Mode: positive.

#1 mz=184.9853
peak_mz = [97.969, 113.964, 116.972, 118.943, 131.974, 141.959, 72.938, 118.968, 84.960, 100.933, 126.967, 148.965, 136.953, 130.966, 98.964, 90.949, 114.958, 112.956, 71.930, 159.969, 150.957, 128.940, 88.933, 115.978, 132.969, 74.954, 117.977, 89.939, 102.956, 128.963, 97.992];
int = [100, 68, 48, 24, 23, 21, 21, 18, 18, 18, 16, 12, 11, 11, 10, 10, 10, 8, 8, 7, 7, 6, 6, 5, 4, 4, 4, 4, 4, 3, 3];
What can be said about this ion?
Reads as inorganic or metal-containing ion. Estimated probability 0.80. RT = 13.3 min

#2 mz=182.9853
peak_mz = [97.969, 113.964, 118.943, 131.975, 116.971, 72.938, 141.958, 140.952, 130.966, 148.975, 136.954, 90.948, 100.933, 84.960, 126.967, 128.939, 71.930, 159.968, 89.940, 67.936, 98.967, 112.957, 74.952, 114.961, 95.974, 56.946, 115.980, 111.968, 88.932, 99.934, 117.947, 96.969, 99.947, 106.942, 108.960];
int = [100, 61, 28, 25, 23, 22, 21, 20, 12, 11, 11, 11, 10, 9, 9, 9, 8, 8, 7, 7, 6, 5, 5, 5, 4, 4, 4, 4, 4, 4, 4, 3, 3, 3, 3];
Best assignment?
Reads as inorganic or metal-containing ion. Estimated probability 0.80. RT = 13.3 min

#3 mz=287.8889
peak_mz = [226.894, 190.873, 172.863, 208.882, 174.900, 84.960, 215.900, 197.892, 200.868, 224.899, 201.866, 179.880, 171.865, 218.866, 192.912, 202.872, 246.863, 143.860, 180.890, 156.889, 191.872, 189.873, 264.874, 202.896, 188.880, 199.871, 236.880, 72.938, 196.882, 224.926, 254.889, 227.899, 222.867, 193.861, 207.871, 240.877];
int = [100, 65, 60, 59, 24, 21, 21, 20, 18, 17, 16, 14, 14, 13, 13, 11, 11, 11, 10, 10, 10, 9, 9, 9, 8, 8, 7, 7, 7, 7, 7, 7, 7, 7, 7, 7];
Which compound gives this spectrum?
Reads as inorganic or metal-containing ion. Estimated probability 0.80. RT = 13.3 min

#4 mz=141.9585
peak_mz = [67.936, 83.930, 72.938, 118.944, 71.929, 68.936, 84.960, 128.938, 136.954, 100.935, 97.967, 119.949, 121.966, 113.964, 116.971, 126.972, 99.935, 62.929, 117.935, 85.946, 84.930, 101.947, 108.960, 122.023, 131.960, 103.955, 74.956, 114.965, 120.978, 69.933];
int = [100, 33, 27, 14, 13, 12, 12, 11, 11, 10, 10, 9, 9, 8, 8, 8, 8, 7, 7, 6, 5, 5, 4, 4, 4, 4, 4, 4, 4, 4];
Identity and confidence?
Reads as inorganic or metal-containing ion. Estimated probability 0.80. RT = 13.3 min

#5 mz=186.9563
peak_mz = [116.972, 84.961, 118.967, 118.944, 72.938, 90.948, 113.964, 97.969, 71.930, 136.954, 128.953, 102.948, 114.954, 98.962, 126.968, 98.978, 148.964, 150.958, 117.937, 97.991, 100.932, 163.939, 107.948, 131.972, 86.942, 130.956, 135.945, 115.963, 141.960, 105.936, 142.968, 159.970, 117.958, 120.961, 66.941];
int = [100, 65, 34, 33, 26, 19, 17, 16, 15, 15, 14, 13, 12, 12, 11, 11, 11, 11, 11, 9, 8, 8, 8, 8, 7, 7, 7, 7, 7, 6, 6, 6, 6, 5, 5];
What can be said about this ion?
Reads as inorganic or metal-containing ion. Estimated probability 0.80. RT = 13.4 min

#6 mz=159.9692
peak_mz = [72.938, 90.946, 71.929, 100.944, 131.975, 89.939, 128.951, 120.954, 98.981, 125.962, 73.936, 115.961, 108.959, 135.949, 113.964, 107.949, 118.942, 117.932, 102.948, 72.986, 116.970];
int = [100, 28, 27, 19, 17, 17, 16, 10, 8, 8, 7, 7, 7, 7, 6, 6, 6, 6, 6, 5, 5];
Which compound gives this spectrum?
Reads as inorganic or metal-containing ion. Estimated probability 0.80. RT = 13.4 min

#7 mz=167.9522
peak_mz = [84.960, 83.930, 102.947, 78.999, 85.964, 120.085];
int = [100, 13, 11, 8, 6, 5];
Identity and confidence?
Reads as inorganic or metal-containing ion. This scan alone may not settle the call. Estimated probability 0.78. RT = 13.5 min

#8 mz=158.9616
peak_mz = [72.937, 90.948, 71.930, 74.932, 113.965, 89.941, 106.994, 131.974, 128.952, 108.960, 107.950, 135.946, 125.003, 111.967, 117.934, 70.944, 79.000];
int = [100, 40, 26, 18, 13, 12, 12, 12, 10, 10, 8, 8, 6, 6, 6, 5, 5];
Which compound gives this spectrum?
Reads as inorganic or metal-containing ion. Estimated probability 0.80. RT = 13.5 min

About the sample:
Acquired on: maXis
Sample: run type: blank
Project: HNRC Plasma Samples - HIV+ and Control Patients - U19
